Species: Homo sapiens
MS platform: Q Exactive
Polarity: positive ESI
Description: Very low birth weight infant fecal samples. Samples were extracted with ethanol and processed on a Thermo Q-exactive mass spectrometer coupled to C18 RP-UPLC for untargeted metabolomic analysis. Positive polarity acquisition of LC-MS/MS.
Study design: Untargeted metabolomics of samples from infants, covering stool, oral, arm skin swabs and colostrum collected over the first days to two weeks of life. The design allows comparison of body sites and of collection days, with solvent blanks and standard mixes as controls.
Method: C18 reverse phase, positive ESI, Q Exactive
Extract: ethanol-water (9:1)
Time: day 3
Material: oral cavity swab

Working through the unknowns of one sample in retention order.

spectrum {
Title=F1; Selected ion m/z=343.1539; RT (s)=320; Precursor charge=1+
163.075 [999] (C10H11O2+)
105.033 [719] (C7H5O+)
164.079 [105]
106.037 [58]
325.309 [51]
89.060 [42]
95.086 [38]
80.948 [28]
81.070 [25]
83.086 [25]
281.247 [24]
57.070 [23]
133.086 [23]
95.049 [22]
109.101 [21]
}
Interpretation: Tentatively Di(propylene glycol) dibenzoate, CC(COCC(C)OC(=O)c1ccccc1)OC(=O)c1ccccc1 (C20H22O5, [M+H]+). Estimated probability 0.60.
Candidates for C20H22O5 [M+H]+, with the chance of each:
  Di(propylene glycol) dibenzoate, CC(COCC(C)OC(=O)c1ccccc1)OC(=O)c1ccccc1: 0.60
  2-(2-benzoyloxypropoxy)propyl benzoate, CC(COC(=O)c1ccccc1)OCC(C)OC(=O)c1ccccc1: 0.11
  3-(3-benzoyloxypropoxy)propyl benzoate, O=C(OCCCOCCCOC(=O)c1ccccc1)c1ccccc1: 0.10
  2-(1-benzoyloxypropan-2-yloxy)propyl benzoate, CC(COC(=O)c1ccccc1)OC(C)COC(=O)c1ccccc1: 0.09
  something else: 0.10

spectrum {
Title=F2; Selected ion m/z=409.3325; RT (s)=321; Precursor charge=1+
111.080 [999] (C7H11O+)
153.091 [573] (C9H13O2+)
95.049 [525] (C6H7O+)
135.081 [400]
57.070 [289] (C4H9+)
257.043 [168]
93.070 [145] (C7H9+)
89.060 [133]
71.086 [121] (C5H11+)
116.053 [113]
107.085 [98] (C8H11+)
172.115 [87]
112.084 [85]
95.086 [78] (C7H11+)
109.101 [75] (C8H13+)
109.065 [71] (C7H9O+)
81.070 [68] (C6H9+)
121.101 [47]
133.086 [45]
85.101 [44] (C6H13+)
69.070 [43] (C5H9+)
136.084 [42]
}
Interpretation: Ion C25H45O4+, likely [M+H]+ of C25H44O4; structure open. Estimated probability 0.76.

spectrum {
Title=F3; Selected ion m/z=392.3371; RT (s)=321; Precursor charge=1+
73.029 [999] (C3H5O2+)
89.060 [440]
57.070 [398] (C4H9+)
151.097 [380] (C6H15O4+)
172.115 [368]
71.086 [266] (C5H11+)
116.053 [258]
149.023 [204]
85.101 [133] (C6H13+)
133.086 [123]
347.315 [73] (C20H43O4+)
179.092 [72] (C7H15O5+)
95.086 [62] (C7H11+)
204.087 [58]
59.991 [55]
87.044 [51] (C4H7O2+)
161.081 [42] (C7H13O4+)
83.086 [41] (C6H11+)
97.101 [24]
69.070 [23]
74.032 [23]
}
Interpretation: Ion C21H46NO5+, likely [M+NH4]+ of C21H42O5; structure open. Estimated probability 0.76.
Candidates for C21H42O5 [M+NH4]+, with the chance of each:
  CCCCCCCCCCCCCCOCCOCCOCCOC=O (in silico): 0.17
  something else: 0.83

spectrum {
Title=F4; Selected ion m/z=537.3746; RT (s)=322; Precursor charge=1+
537.375 [999] (C29H54NaO7+ precursor)
89.060 [460]
282.278 [361]
71.086 [296] (C5H11+)
57.070 [266] (C4H9+)
133.086 [262]
163.075 [181] (C10H11O2+)
95.086 [160] (C7H11+)
211.094 [159] (C9H16NaO4+)
81.070 [145] (C6H9+)
85.102 [143] (C6H13+)
97.101 [75] (C7H13+)
93.070 [70] (C7H9+)
125.096 [69]
169.122 [67] (C10H17O2+)
83.085 [66] (C6H11+)
90.977 [66]
69.070 [58] (C5H9+)
109.101 [58] (C8H13+)
87.045 [58] (C4H7O2+)
321.279 [56]
209.117 [54] (C12H17O3+)
}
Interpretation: Ion C29H54NaO7+, likely [M+Na]+ of C29H54O7; structure open. Likely class: Glycerolipids. Estimated probability 0.88.

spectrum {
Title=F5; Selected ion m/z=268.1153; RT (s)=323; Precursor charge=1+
186.113 [999] (C9H16NO3+)
172.097 [720] (C8H14NO3+)
101.060 [671] (C5H9O2+)
87.044 [546] (C4H7O2+)
98.984 [297]
90.977 [292]
268.115 [254] (C11H19NNaO5+ precursor)
209.117 [154]
73.029 [146] (C3H5O2+)
187.116 [106]
95.085 [97] (C7H11+)
99.044 [93] (C5H7O2+)
158.964 [93]
107.085 [81] (C8H11+)
251.200 [80]
81.070 [71] (C6H9+)
173.099 [70]
93.070 [68] (C7H9+)
57.034 [65] (C3H5O+)
109.101 [62] (C8H13+)
57.070 [61] (C4H9+)
119.085 [59] (C9H11+)
}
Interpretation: Ion C11H19NNaO5+, likely [M+Na]+ of C11H19NO5; structure open. This ion alone may not settle the call. Estimated probability 0.80.

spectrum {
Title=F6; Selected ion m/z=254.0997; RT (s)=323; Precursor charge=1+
172.097 [999] (C8H14NO3+)
87.044 [561] (C4H7O2+)
254.100 [129] (C10H17NNaO5+ precursor)
173.101 [95]
184.889 [80]
186.112 [46] (C9H16NO3+)
194.079 [44] (C8H13NNaO3+)
101.060 [31]
86.060 [26]
88.048 [23]
}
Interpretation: Tentatively 2-[acetyl(2-acetyloxyethyl)amino]ethyl acetate, CC(=O)OCCN(CCOC(C)=O)C(C)=O (C10H17NO5, [M+Na]+). Estimated probability 0.65.
Candidates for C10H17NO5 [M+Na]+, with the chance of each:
  2-[acetyl(2-acetyloxyethyl)amino]ethyl acetate, CC(=O)OCCN(CCOC(C)=O)C(C)=O: 0.65
  something else: 0.35

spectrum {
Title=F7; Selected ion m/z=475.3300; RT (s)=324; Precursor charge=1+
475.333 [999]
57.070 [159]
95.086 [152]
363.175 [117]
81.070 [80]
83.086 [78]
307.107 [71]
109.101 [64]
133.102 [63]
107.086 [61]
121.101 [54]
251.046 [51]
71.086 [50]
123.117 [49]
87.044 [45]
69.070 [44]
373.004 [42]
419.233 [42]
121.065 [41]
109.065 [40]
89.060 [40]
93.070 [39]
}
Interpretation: Low-mass fragments fit 123.117 C9H15+, 109.101 C8H13+, 107.086 C8H11+, 95.086 C7H11+, 93.070 C7H9+, 89.060 C4H9O2+, 87.044 C4H7O2+, 83.086 C6H11+, 81.070 C6H9+, 71.086 C5H11+, 69.070 C5H9+, 57.070 C4H9+. Commonly read as 89.060 (polyethylene glycol unit), though other structures fit.

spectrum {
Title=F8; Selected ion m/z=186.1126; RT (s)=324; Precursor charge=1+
101.060 [999] (C5H9O2+)
186.113 [252] (C9H16NO3+ precursor)
87.044 [220] (C4H7O2+)
117.980 [203]
116.972 [114]
119.975 [113]
114.956 [89]
88.022 [74]
118.967 [67]
132.967 [67]
123.080 [65]
115.964 [58]
102.063 [57]
116.952 [57]
57.034 [55] (C3H5O+)
60.045 [53] (C2H6NO+)
141.091 [52] (C8H13O2+)
97.065 [49] (C6H9O+)
121.966 [47]
161.969 [38]
95.085 [36]
117.960 [35]
}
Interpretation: Tentative composition C9H16NO3+. Estimated probability 0.63.
